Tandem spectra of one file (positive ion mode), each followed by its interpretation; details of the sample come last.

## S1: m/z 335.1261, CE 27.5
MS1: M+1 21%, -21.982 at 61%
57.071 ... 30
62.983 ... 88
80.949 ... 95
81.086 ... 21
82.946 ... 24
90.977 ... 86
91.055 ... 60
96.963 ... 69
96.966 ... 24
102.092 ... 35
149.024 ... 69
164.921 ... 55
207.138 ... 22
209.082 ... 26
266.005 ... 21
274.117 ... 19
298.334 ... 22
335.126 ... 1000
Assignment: The ion is C19H20NaO4+. This ion alone may not settle the call. Eluted at 21.5 min.

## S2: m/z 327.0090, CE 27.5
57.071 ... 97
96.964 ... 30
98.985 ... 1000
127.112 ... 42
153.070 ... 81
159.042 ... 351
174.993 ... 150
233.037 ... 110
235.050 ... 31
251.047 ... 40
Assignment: Best ion formula, uncertain: C9H19Cl3O4P+. The spectrum may be mixed. Eluted at 21.6 min.

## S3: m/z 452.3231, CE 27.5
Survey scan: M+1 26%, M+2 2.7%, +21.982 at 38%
57.071 ... 121 "C4H9+ (*CCCC)"
89.060 ... 1000 "C4H9O2+"
96.963 ... 114
101.097 ... 112 "C6H13O+ (*CCOCCCC)"
107.071 ... 208 "C4H11O3+"
111.045 ... 99 "C6H7O2+"
133.086 ... 482 "C6H13O3+"
145.123 ... 587 "C8H17O2+ (*CCOCCOCCCC)"
149.118 ... 251 "C7H17O3+"
155.071 ... 694 "C8H11O3+"
157.086 ... 170 "C8H13O3+"
163.133 ... 834 "C8H19O3+ (*OCCOCCOCCCC)"
173.081 ... 165 "C8H13O4+"
217.108 ... 249 "C10H17O5+"
239.150 ... 193 "C10H23O6+"
255.160 ... 121
261.134 ... 99
317.196 ... 196
Assignment: [M+NH4]+ of C22H42O8, probably Bis[2-(2-butoxyethoxy)ethyl] hexandioate, CCCCOCCOCCOC(=O)CCCCC(=O)OCCOCCOCCCC. Eluted at 21.4 min.
Structure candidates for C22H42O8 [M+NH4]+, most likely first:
- Bis[2-(2-butoxyethoxy)ethyl] hexandioate, CCCCOCCOCCOC(=O)CCCCC(=O)OCCOCCOCCCC: 72%
- other: 28%

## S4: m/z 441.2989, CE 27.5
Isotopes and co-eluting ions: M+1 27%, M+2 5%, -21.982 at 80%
57.071 ... 38 "C4H9+"
71.086 ... 30 "C5H11+"
81.071 ... 29 "C6H9+"
83.086 ... 36 "C6H11+"
90.977 ... 36
95.086 ... 42 "C7H11+"
96.964 ... 61
109.102 ... 26 "C8H13+"
118.140 ... 24
119.086 ... 87 "C9H11+"
120.988 ... 74
123.117 ... 26 "C9H15+"
259.828 ... 27
315.157 ... 146 "C17H24NaO4+"
320.936 ... 26
367.332 ... 29
407.961 ... 29
441.299 ... 1000 "C26H42NaO4+ precursor"
Assignment: [M+Na]+ of C26H42O4; a weak lead is Diisononyl phthalate, CC(C)CCCCCCOC(=O)c1ccccc1C(=O)OCCCCCCC(C)C or something close to it. Class: Benzene and substituted derivatives. This scan alone may not settle the call. Eluted at 21.4 min.
Structure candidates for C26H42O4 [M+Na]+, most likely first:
- Diisononyl phthalate, CC(C)CCCCCCOC(=O)c1ccccc1C(=O)OCCCCCCC(C)C: 67%
- Bis(3,5,5-trimethylhexyl) phthalate, CC(CCOC(=O)c1ccccc1C(=O)OCCC(C)CC(C)(C)C)CC(C)(C)C: 7%
- Dinonyl phthalate, CCCCCCCCCOC(=O)c1ccccc1C(=O)OCCCCCCCCC: 5%
- other: 21%

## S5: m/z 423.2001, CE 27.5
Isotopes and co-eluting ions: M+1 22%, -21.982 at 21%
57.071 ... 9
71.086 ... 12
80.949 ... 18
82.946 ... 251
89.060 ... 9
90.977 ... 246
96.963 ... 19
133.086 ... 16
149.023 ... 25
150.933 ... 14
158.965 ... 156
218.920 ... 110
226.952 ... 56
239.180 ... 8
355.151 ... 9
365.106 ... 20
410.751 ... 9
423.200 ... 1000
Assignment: The ion is C20H32NaO8+. This ion alone may not settle the call. Eluted at 21.4 min.

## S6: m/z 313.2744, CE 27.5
57.071 ... 83 "C4H9+"
59.050 ... 38
71.086 ... 66 "C5H11+"
81.071 ... 39
83.086 ... 36
85.102 ... 37
91.055 ... 1000 "C7H7+"
95.086 ... 55 "C7H11+"
97.102 ... 31
109.102 ... 39
149.024 ... 307
191.070 ... 43
209.081 ... 66
313.275 ... 81 "C19H37O3+ precursor"
Assignment: A weak lead: MG 16:0, C19H38O4, [M+H-H2O]+. The spectrum may be mixed. Eluted at 21.4 min.

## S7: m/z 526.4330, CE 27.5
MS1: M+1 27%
57.071 ... 93 "C4H9+"
69.071 ... 46 "C5H9+"
71.086 ... 50 "C5H11+"
80.949 ... 38
85.102 ... 48 "C6H13+"
87.045 ... 40
87.081 ... 48 "C5H11O+"
89.060 ... 961
96.963 ... 88
102.092 ... 91
107.071 ... 77 "C4H11O3+"
121.123 ... 43
123.117 ... 52 "C9H15+"
128.954 ... 95
133.086 ... 1000
149.118 ... 169 "C7H17O3+"
177.113 ... 198
327.202 ... 92 "C14H31O8+"
Assignment: Ion C27H60NO8+, likely [M+NH4]+ of C27H56O8; structure open. Class: Organooxygen compounds. Eluted at 21.5 min.
Structure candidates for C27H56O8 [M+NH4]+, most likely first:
- CCCCCCCCCCCCCOCCOCCOCCOCCOCCOCCOCCO: 23%
- CC(C)CCCCCCCCCCOCCOCCOCCOCCOCCOCCOCCO: 7%
- CCCCCCCCCCCC(C)OCCOCCOCCOCCOCCOCCOCCO (in silico): 4%
- other: 66%

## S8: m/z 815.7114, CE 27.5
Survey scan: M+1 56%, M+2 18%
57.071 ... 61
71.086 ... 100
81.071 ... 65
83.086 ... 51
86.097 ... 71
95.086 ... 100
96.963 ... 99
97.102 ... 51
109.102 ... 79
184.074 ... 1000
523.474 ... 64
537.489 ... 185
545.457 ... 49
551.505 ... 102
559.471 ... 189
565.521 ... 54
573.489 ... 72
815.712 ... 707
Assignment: Low-mass fragments fit 109.102 C8H13+, 97.102 C7H13+, 95.086 C7H11+, 83.086 C6H11+. Eluted at 21.4 min.

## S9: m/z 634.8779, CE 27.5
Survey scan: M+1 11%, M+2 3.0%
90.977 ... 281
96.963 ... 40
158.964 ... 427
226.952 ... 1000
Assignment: Likely inorganic or metal-containing ion. Eluted at 21.4 min.

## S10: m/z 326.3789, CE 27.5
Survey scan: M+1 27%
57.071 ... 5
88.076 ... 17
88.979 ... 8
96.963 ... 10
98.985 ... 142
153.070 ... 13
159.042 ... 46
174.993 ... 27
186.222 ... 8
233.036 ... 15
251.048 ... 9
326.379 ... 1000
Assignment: Best ion formula, uncertain: C22H48N+. Eluted at 21.6 min.

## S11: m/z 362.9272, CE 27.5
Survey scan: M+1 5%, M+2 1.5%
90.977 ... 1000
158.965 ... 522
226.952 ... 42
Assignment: Reads as salt cluster ion (C5H5O10Na6+). Eluted at 21.3 min.

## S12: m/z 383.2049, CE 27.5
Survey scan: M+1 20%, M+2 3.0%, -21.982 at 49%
57.071 ... 9 "C4H9+ (*CCCC)"
71.086 ... 8 "C5H11+"
81.071 ... 6
85.102 ... 6 "C6H13+"
95.086 ... 12 "C7H11+"
96.964 ... 13
109.102 ... 5
120.988 ... 13
207.063 ... 11 "C9H12NaO4+"
225.074 ... 5
253.069 ... 8 "C10H14NaO6+"
267.121 ... 79 "C12H20NaO5+"
271.079 ... 6 "C10H16NaO7+"
281.137 ... 49 "C13H22NaO5+"
327.142 ... 154 "C14H24NaO7+ loss of C4H8"
383.205 ... 1000 "C18H32NaO7+ precursor"
Assignment: [M+Na]+ of C18H32O7, probably Tributyl citrate, CCCCOC(=O)CC(O)(CC(=O)OCCCC)C(=O)OCCCC. Class: Carboxylic acids and derivatives. Eluted at 21.5 min.
Structure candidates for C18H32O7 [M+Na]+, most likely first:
- Tributyl citrate, CCCCOC(=O)CC(O)(CC(=O)OCCCC)C(=O)OCCCC: 89%
- tris(2-methylpropyl) 2-hydroxypropane-1,2,3-tricarboxylate, CC(C)COC(=O)CC(O)(CC(=O)OCC(C)C)C(=O)OCC(C)C: 6%
- other: 5%

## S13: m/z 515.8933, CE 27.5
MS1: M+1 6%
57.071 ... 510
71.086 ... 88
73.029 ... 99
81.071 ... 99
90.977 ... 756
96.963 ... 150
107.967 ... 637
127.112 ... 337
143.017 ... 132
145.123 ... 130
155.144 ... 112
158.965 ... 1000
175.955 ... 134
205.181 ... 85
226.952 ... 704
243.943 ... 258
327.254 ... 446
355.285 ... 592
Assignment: Reads as salt cluster ion (C6H6NO15Na8+). Eluted at 21.4 min.

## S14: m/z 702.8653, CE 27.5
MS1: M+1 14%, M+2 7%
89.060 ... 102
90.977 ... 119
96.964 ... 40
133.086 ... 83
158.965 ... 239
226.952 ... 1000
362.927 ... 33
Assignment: Low-mass fragments fit 133.086 C6H13O3+, 89.060 C4H9O2+. Eluted at 21.5 min.

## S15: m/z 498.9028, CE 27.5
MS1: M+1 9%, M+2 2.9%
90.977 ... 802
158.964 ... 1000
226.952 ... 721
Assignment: Reads as salt cluster ion (C7H3O10F6Na6+). Eluted at 21.4 min.

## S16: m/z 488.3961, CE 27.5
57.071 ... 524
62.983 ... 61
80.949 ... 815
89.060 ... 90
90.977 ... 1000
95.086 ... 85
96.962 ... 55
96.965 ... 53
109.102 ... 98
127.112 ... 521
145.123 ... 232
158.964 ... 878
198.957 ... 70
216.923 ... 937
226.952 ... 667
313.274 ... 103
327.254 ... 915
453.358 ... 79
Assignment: The ion is C27H54NO6+. Much of the strong signal is not assigned to this ion. The spectrum may be mixed. Eluted at 21.4 min.

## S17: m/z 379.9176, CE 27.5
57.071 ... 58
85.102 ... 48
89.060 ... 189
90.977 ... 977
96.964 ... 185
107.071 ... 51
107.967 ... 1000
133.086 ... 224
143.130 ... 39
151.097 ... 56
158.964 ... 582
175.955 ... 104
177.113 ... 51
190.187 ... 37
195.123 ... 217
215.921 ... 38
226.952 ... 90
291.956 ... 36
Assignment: Reads as salt cluster ion (C4H4NO11Na6+). Eluted at 21.5 min.

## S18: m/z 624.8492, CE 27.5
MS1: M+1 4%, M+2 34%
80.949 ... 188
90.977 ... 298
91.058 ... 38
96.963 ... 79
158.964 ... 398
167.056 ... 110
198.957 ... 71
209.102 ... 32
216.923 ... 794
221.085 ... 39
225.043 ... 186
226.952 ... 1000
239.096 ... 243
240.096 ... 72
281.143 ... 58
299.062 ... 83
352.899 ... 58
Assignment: Likely inorganic or metal-containing ion. Eluted at 21.6 min.

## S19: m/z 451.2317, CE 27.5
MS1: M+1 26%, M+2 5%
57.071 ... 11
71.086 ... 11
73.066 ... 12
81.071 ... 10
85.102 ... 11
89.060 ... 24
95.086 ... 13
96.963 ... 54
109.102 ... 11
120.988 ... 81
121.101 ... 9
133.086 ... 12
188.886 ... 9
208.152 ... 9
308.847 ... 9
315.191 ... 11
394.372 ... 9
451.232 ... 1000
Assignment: The ion is C22H36NaO8+. This ion alone may not settle the call. Eluted at 21.3 min.

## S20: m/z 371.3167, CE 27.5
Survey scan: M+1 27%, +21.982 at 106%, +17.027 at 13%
57.071 ... 273 "C4H9+"
71.086 ... 365 "C5H11+"
73.048 ... 64
82.946 ... 89
89.060 ... 60
91.058 ... 208
101.060 ... 512 "C5H9O2+"
111.045 ... 332 "C6H7O2+"
129.055 ... 1000 "C6H9O3+"
133.105 ... 93
147.066 ... 874 "C6H11O4+"
171.102 ... 253 "C9H15O3+"
189.113 ... 108 "C9H17O4+"
231.160 ... 112 "C12H23O4+"
268.264 ... 503
285.010 ... 118
329.085 ... 112
345.068 ... 55
Assignment: Tentatively Di(2-ethylhexyl) adipate, CCCCC(CC)COC(=O)CCCCC(=O)OCC(CC)CCCC (C22H42O4, [M+H]+). Class: Fatty Acyls. Eluted at 21.5 min.
Structure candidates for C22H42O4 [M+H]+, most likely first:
- Di(2-ethylhexyl) adipate, CCCCC(CC)COC(=O)CCCCC(=O)OCC(CC)CCCC: 67%
- Dioctyl adipate, CCCCCCCCOC(=O)CCCCC(=O)OCCCCCCCC: 8%
- other: 25%

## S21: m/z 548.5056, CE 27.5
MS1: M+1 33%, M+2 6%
57.071 ... 108 "C4H9+"
71.086 ... 85 "C5H11+"
80.949 ... 125
82.946 ... 75
85.102 ... 91 "C6H13+"
89.060 ... 100
90.977 ... 172
96.964 ... 121
107.050 ... 1000 "C7H7O+"
133.086 ... 55
149.060 ... 920 "C9H9O2+"
158.965 ... 91
163.112 ... 81 "C11H15O+"
167.071 ... 273 "C9H11O3+"
216.924 ... 168
218.920 ... 263
226.952 ... 156
227.128 ... 68
Assignment: [M+NH4]+ of C35H62O3; probably Irganox 1076, CCCCCCCCCCCCCCCCCCOC(=O)CCc1cc(C(C)(C)C)c(O)c(C(C)(C)C)c1 or a near isomer. Class: Fatty Acyls. Eluted at 21.3 min.
Structure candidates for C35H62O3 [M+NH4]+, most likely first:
- Irganox 1076, CCCCCCCCCCCCCCCCCCOC(=O)CCc1cc(C(C)(C)C)c(O)c(C(C)(C)C)c1: 82%
- other: 18%

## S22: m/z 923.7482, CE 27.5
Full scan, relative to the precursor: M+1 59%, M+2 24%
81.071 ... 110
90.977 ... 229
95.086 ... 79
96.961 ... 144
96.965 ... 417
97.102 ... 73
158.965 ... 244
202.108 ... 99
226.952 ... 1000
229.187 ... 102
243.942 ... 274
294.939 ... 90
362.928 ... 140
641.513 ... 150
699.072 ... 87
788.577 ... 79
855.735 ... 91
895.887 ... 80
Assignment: The ion is C57H104KO6+. This ion alone may not settle the call. Much of the strong signal is not assigned to this ion. Eluted at 21.5 min.

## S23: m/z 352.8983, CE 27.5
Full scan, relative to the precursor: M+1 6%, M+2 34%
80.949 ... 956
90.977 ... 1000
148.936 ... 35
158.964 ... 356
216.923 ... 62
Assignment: Likely inorganic or metal-containing ion. Eluted at 21.4 min.

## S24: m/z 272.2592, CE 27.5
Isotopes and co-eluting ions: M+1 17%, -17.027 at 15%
57.071 ... 44 "C4H9+"
58.066 ... 77 "C3H8N+"
69.071 ... 7
71.086 ... 32 "C5H11+"
85.102 ... 18 "C6H13+"
90.056 ... 16 "C3H8NO2+"
90.977 ... 36
95.086 ... 10 "C7H11+"
96.964 ... 29
104.071 ... 188 "C4H10NO2+"
109.102 ... 7
135.003 ... 10
136.007 ... 12
178.902 ... 10
195.139 ... 7
212.165 ... 8
255.116 ... 8
272.259 ... 1000 "C16H34NO2+ precursor"
Assignment: [M+H]+ of C16H33NO2; probably 2-(Dodecyldimethylammonio)acetate, CCCCCCCCCCCC[N+](C)(C)CC(=O)[O-] or a near isomer. Class: Carboxylic acids and derivatives. Eluted at 21.5 min.
Structure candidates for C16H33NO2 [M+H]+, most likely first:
- 2-(Dodecyldimethylammonio)acetate, CCCCCCCCCCCC[N+](C)(C)CC(=O)[O-]: 70%
- other: 30%

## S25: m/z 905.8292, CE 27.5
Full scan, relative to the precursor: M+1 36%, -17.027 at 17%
67.055 ... 225 "C5H7+"
69.071 ... 333 "C5H9+"
81.071 ... 378 "C6H9+"
83.086 ... 339 "C6H11+"
84.090 ... 131
95.086 ... 417 "C7H11+"
96.090 ... 137
96.964 ... 117
97.102 ... 216 "C7H13+"
109.102 ... 232 "C8H13+"
111.117 ... 140 "C8H15+"
121.102 ... 241 "C9H13+"
135.117 ... 298 "C10H15+"
265.253 ... 264 "C18H33O+"
266.257 ... 251
604.540 ... 443
605.543 ... 1000
606.546 ... 796 "C38H72NO4+"
Assignment: The ion is C56H109N2O6+. This ion alone may not settle the call. Eluted at 21.6 min.

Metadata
Organism: Homo sapiens
Acquired on: Thermo Q Exactive Orbitrap
Material: adipose tissue
Extract: acetonitrile phase (polar lipids)
Clinical group: healthy
Run details: chromatography: Reversed phase; Thermo Accucore C18 (150 x 2.1mm,2.6um); extraction phase: ACN; sample source: Gluteal WAT
Project: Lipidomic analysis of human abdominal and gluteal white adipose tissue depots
